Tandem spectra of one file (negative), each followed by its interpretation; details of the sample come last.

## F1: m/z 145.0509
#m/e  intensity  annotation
52.0474  44
57.0120  43
77.0134  58  C4HN2- loss of C3H4N2
87.0439  62
118.0399  1000  C6H4N3- loss of HCN
145.0510  354  C7H5N4- (precursor)
Interpretation: Likely formula C7H6N4 ([M-H]-, ion C7H5N4-). A better scan would help confirm this. Retention time: 5.4 min. Energy setting: 35.

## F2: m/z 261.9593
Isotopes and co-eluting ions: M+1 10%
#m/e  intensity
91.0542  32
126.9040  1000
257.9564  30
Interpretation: Reads as inorganic or metal-containing ion. Retention time: 5.4 min. Energy setting: 35.

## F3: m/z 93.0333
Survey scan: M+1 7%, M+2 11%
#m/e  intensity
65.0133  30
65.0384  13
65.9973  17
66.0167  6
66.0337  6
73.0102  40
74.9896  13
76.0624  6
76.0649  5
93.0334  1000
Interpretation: Losses from the precursor: CO to 65.0384. Retention time: 5.5 min. Energy setting: 35.

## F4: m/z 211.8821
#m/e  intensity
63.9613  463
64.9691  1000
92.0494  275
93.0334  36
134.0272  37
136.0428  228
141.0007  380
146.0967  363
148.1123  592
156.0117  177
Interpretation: Not annotated. The spectrum may be mixed. Retention time: 5.5 min. Energy setting: 35.

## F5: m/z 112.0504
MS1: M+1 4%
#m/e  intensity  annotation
68.0003  5  C2N2O-•
69.0082  5  C2HN2O- loss of C2H5N
110.0349  10
112.0505  1000  C4H6N3O- (precursor)
Interpretation: Likely formula C4H7N3O ([M-H]-, ion C4H6N3O-). Retention time: 5.5 min. Energy setting: 35.
Possible structures for C4H7N3O [M-H]- (probability): Creatinine, CN1CC(=O)NC1=N, p=0.16 | not listed, p=0.84

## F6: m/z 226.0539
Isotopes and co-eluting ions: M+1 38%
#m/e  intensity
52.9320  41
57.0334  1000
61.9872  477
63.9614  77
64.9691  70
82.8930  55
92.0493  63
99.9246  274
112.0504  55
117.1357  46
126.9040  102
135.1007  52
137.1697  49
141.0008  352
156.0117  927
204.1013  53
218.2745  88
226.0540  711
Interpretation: Small ions: 92.0493 C6H6N-, 57.0334 C3H5O-. Retention time: 5.6 min. Energy setting: 35.

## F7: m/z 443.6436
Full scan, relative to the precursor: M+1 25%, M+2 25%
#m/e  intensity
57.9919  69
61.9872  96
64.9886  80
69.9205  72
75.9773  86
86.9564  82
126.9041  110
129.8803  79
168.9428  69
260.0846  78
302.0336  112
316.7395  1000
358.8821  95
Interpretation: Reads as inorganic or metal-containing ion. Retention time: 5.7 min. Energy setting: 35.

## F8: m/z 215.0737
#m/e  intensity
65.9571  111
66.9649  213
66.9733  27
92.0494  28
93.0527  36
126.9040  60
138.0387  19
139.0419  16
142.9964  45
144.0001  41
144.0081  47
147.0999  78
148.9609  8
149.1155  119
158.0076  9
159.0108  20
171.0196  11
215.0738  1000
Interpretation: Unassigned. Retention time: 5.7 min. Energy setting: 35.

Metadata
MS platform: Q Exactive
Material: standard mix of compounds in water
Run type: standard
Method: HILIC negative mode DDA
Run details: chromatography: HILIC; SeQuant ZIC- pHILIC (150 x 2.1mm,5um); sample source: Standards
Project: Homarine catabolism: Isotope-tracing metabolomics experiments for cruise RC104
